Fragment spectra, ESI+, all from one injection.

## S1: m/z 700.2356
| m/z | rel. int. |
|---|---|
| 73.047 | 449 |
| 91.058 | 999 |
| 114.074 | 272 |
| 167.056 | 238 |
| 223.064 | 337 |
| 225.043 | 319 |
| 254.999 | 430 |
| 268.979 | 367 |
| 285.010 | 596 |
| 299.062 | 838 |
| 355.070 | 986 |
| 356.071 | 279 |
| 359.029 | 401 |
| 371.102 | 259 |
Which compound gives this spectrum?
Likely siloxane background ion. RT = 7.0 min

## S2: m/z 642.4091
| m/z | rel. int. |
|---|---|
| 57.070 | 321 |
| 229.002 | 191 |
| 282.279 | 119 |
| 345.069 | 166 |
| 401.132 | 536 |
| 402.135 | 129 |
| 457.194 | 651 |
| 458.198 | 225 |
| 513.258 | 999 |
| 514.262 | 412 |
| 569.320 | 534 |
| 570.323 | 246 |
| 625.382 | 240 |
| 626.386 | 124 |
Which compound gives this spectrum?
Losses from the precursor: NH3 to 625.382. By mass alone: 57.070 C4H9+. No confident formula. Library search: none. RT = 6.7 min

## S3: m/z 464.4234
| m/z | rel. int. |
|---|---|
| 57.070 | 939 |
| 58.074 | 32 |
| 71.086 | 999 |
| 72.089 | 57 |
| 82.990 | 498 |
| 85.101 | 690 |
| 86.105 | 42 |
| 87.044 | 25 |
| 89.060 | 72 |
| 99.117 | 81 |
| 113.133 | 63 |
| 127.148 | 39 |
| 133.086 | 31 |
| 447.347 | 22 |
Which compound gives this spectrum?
Best ion formula, uncertain: C26H59NO3P+. This ion alone may not settle the call. RT = 6.9 min

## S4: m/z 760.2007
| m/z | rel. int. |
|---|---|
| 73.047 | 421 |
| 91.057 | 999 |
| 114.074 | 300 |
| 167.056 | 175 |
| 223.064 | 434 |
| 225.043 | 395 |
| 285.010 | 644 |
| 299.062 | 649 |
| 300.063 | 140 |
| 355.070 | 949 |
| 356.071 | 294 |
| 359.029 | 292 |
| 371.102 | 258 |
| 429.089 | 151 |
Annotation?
Likely siloxane background ion. RT = 7.0 min

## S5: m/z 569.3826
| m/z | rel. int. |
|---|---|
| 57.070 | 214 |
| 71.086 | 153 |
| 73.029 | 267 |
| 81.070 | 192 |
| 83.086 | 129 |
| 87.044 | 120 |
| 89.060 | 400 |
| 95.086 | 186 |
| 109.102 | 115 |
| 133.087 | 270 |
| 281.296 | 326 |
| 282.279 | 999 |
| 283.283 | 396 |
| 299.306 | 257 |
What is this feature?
Ion formula C33H54NaO6+; adduct and structure open. Likely class: Benzene and substituted derivatives. This ion alone may not settle the call. RT = 7.1 min

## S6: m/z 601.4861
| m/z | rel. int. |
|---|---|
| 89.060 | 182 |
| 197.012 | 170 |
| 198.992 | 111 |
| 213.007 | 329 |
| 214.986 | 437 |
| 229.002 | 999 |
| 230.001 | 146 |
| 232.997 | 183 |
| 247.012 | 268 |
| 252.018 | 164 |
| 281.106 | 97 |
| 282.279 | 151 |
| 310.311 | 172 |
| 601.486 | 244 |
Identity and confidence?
By mass alone: 89.060 C4H9O2+. Often a marker: 89.060 (polyethylene glycol unit); isomers are possible. No confident formula. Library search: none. RT = 7.2 min

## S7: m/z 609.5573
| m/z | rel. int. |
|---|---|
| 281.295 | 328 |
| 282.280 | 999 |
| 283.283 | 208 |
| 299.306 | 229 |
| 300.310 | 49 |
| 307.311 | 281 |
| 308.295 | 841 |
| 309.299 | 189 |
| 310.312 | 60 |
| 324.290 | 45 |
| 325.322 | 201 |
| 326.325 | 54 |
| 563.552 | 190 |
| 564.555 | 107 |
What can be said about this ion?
Losses from the precursor: CH2O2 to 563.552. Likely formula C37H72N2O4 ([M+H]+, ion C37H73N2O4+). RT = 7.1 min

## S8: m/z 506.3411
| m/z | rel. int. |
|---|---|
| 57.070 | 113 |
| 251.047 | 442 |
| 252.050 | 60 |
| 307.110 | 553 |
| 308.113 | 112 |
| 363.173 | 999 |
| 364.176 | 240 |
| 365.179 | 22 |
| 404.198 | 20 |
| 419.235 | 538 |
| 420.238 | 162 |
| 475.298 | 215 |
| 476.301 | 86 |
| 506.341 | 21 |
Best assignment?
Losses from the precursor: CH5N to 475.298. By mass alone: 57.070 C4H9+. No confident formula. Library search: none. RT = 6.8 min

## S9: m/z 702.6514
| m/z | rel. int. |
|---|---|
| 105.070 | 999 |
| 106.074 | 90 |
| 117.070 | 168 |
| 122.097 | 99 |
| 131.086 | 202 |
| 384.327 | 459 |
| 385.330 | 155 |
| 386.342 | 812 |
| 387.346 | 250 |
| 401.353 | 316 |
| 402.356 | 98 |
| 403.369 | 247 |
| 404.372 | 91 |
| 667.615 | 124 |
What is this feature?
Losses from the precursor: H2O + NH3 to 667.615. By mass alone: 131.086 C10H11+, 117.070 C9H9+, 105.070 C8H9+. No confident formula. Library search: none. RT = 7.3 min

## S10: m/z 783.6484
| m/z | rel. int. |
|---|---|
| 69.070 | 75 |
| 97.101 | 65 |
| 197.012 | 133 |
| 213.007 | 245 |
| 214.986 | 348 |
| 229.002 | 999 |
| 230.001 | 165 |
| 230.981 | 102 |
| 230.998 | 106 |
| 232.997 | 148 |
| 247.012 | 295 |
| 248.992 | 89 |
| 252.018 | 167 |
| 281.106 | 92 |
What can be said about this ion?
By mass alone: 97.101 C7H13+, 69.070 C5H9+. No confident formula. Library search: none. RT = 6.9 min

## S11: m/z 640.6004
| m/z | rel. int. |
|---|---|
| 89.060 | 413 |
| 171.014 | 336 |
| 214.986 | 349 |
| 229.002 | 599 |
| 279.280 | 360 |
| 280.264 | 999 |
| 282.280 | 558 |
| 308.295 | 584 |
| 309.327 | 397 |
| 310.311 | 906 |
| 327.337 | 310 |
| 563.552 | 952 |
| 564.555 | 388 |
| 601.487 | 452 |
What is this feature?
By mass alone: 89.060 C4H9O2+. Often a marker: 89.060 (polyethylene glycol unit); isomers are possible. No confident formula. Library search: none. RT = 7.2 min

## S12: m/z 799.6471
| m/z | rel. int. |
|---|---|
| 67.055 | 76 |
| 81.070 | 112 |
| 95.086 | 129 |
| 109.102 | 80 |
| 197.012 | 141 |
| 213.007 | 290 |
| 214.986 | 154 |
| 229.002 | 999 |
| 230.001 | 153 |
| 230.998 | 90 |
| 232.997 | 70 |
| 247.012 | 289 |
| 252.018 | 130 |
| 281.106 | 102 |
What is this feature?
By mass alone: 109.102 C8H13+, 95.086 C7H11+, 81.070 C6H9+. No confident formula. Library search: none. RT = 7.0 min

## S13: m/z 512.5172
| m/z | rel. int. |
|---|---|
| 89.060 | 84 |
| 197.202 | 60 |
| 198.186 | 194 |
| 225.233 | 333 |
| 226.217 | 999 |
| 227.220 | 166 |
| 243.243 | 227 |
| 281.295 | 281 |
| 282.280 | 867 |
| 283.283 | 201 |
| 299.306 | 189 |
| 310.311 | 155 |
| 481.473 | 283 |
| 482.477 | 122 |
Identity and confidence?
Losses from the precursor: CH5N to 481.473. By mass alone: 89.060 C4H9O2+. No confident formula. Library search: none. RT = 6.9 min

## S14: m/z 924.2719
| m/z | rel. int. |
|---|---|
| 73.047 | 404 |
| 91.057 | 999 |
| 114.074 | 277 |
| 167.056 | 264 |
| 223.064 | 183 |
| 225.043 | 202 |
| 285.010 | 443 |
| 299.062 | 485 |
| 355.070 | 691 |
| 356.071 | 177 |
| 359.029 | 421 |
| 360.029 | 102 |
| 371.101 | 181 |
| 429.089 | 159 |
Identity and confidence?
Likely siloxane background ion. RT = 7.2 min

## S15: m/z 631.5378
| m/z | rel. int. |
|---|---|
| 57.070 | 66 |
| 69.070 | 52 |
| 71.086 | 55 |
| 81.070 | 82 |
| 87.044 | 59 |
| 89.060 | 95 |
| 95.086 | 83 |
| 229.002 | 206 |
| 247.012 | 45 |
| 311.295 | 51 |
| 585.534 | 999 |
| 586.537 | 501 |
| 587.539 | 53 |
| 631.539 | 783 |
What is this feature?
Losses from the precursor: CH2O2 to 585.534. Likely formula C37H72N2O4 ([M+Na]+, ion C37H72N2NaO4+). This ion alone may not settle the call. RT = 7.1 min

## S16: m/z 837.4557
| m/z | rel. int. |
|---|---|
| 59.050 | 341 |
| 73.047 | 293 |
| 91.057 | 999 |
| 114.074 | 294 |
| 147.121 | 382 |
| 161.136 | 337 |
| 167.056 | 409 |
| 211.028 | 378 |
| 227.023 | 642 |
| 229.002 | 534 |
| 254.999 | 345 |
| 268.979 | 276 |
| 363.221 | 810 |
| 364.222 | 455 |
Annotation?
By mass alone: 59.050 C3H7O+. No confident formula. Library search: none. RT = 6.9 min

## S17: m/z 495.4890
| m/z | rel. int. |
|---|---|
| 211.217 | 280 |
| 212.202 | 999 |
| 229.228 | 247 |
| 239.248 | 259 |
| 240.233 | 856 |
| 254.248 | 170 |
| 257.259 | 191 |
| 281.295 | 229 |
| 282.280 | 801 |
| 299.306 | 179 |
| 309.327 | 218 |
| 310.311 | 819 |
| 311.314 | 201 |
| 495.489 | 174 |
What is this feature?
Best ion formula, uncertain: C31H63N2O2+. RT = 7.2 min

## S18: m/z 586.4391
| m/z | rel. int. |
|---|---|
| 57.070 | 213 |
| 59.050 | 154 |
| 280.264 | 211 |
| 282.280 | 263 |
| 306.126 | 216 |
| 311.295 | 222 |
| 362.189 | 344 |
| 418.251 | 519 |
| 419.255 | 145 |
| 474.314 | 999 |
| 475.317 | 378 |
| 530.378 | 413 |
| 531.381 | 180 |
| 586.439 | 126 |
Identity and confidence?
Losses from the precursor: C4H8 to 530.378. Likely formula C36H60NO3P ([M+H]+, ion C36H61NO3P+). Likely class: Benzene and substituted derivatives. RT = 7.0 min.
Candidates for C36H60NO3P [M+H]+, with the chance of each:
  CCCCN(CCCC)P(=O)(Oc1ccc(C(C)(C)C)cc1C(C)(C)C)Oc1ccc(C(C)(C)C)cc1C(C)(C)C (in silico) 0.11
  CC(C)(C)c1cc(C(C)(C)C)c(OP(N)(=O)Oc2c(C(C)(C)C)cc(C(C)(C)C)cc2C(C)(C)C)c(C(C)(C)C)c1 (in silico) 0.03
  none of these 0.86

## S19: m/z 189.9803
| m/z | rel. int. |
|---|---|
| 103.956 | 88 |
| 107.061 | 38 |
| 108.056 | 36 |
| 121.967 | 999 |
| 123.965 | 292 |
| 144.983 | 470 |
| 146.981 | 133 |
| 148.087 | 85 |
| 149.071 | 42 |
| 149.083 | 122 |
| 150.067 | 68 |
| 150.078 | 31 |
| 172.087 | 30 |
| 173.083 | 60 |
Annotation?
Candidate ion formulas, none certain: C5H4NO5S+, score 0.08. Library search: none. RT = 7.2 min

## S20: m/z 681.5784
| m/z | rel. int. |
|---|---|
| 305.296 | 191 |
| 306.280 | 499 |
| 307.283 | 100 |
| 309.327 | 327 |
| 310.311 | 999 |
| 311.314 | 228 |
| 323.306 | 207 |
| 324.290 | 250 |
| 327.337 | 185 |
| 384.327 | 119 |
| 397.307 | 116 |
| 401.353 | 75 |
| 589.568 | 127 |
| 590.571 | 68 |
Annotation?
Likely formula C40H76N2O6 ([M+H]+, ion C40H77N2O6+). RT = 6.7 min

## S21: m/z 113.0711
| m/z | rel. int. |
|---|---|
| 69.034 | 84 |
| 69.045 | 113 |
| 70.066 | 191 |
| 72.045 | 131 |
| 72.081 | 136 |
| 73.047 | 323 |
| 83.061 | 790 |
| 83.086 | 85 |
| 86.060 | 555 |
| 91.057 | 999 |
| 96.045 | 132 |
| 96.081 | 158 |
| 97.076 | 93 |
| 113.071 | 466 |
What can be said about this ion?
Losses from the precursor: NH3 to 96.045, HCN to 86.060, CH2O to 83.061, HNCO to 70.066. Likely formula C5H8N2O ([M+H]+, ion C5H9N2O+). RT = 6.9 min

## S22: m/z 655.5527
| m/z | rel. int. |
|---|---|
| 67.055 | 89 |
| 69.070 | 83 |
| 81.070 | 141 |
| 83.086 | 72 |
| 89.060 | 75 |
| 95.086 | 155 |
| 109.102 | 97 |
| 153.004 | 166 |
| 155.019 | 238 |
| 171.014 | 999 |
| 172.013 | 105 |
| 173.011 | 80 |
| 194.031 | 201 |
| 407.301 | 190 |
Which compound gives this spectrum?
By mass alone: 109.102 C8H13+, 95.086 C7H11+, 81.070 C6H9+. No confident formula. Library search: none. RT = 7.0 min

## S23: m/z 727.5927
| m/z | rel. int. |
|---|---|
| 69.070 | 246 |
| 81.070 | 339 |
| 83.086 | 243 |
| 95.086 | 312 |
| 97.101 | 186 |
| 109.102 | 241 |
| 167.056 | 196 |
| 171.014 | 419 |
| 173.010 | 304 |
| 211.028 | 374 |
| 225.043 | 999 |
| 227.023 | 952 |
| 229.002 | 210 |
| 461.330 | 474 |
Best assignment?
By mass alone: 95.086 C7H11+, 81.070 C6H9+, 69.070 C5H9+. No confident formula. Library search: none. RT = 6.9 min

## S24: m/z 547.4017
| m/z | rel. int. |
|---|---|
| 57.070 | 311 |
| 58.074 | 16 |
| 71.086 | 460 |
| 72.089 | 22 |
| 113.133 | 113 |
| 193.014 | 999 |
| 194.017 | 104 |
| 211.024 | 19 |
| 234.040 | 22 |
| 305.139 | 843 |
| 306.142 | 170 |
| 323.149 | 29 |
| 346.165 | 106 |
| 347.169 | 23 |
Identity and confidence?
Likely formula C33H54O6 ([M+H]+, ion C33H55O6+). Likely class: Benzene and substituted derivatives. RT = 7.1 min.
Candidates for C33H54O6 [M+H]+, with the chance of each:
  Tris(2-ethylhexyl)trimellitate, CCCCC(CC)COC(=O)c1ccc(C(=O)OCC(CC)CCCC)c(C(=O)OCC(CC)CCCC)c1 0.30
  tris(6-methylheptyl) benzene-1,2,4-tricarboxylate, CC(C)CCCCCOC(=O)c1ccc(C(=O)OCCCCCC(C)C)c(C(=O)OCCCCCC(C)C)c1 0.12
  trioctyl benzene-1,2,4-tricarboxylate, CCCCCCCCOC(=O)c1ccc(C(=O)OCCCCCCCC)c(C(=O)OCCCCCCCC)c1 0.11
  tris(2-ethylhexyl) benzene-1,2,3-tricarboxylate, CCCCC(CC)COC(=O)c1cccc(C(=O)OCC(CC)CCCC)c1C(=O)OCC(CC)CCCC 0.04
  tris(6-methylheptyl) benzene-1,2,3-tricarboxylate, CC(C)CCCCCOC(=O)c1cccc(C(=O)OCCCCCC(C)C)c1C(=O)OCCCCCC(C)C 0.04
  none of these 0.39

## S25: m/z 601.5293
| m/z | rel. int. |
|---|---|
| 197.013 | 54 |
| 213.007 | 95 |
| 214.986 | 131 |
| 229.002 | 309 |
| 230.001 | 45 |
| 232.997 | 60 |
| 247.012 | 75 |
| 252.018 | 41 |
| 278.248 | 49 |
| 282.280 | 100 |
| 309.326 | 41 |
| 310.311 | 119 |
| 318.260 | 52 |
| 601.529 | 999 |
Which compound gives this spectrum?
Best ion formula, uncertain: C36H70N2NaO3+. This ion alone may not settle the call. RT = 7.0 min

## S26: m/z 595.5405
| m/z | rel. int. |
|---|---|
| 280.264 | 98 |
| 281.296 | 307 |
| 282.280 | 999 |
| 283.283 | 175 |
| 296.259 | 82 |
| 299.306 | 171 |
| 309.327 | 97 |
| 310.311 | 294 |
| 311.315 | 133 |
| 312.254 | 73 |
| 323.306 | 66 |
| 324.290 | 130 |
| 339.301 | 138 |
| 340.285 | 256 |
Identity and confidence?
Best ion formula, uncertain: C36H71N2O4+. RT = 6.9 min

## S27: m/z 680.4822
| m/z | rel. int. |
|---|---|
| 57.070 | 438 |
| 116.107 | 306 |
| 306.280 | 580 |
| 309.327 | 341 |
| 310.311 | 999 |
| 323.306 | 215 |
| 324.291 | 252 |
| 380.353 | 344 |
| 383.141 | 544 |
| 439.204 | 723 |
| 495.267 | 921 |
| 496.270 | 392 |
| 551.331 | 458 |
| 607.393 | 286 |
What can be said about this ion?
Best ion formula, uncertain: C42H67NO4P+. RT = 6.9 min

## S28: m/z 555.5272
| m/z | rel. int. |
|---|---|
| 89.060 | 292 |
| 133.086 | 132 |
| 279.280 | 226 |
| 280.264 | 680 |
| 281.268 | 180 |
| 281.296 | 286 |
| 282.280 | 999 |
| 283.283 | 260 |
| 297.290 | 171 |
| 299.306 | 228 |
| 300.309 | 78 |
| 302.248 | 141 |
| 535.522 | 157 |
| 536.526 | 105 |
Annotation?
Losses from the precursor: HF to 535.522. By mass alone: 133.086 C6H13O3+, 89.060 C4H9O2+. Often a marker: 89.060 (polyethylene glycol unit); isomers are possible. No confident formula. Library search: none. RT = 6.9 min

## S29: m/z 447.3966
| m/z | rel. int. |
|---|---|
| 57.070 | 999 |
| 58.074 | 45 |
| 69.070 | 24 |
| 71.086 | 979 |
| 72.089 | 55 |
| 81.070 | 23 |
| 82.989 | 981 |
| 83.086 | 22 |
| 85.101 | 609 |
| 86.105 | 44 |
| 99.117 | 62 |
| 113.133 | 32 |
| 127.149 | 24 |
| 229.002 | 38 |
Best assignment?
Likely formula C26H55O3P ([M+H]+, ion C26H56O3P+). RT = 7.0 min.
Candidates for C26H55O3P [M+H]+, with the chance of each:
  ditridecyl hydrogen phosphite, CCCCCCCCCCCCCOP(O)OCCCCCCCCCCCCC 0.30
  bis(11-methyldodecyl) hydrogen phosphite, CC(C)CCCCCCCCCCOP(O)OCCCCCCCCCCC(C)C 0.07
  octyl bis(3,5,5-trimethylhexyl) phosphite, CCCCCCCCOP(OCCC(C)CC(C)(C)C)OCCC(C)CC(C)(C)C 0.04
  decyl dioctyl phosphite, CCCCCCCCCCOP(OCCCCCCCC)OCCCCCCCC 0.04
  CC(C)CCCCCCCOP(OCCCCCC(C)C)OCCCCCC(C)C (in silico) 0.03
  none of these 0.52

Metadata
Instrument: Q-Exactive
Run type: blank
Title: assorted dataset
Tags: hypoxia atherosclerosis sleep apnea
Accession: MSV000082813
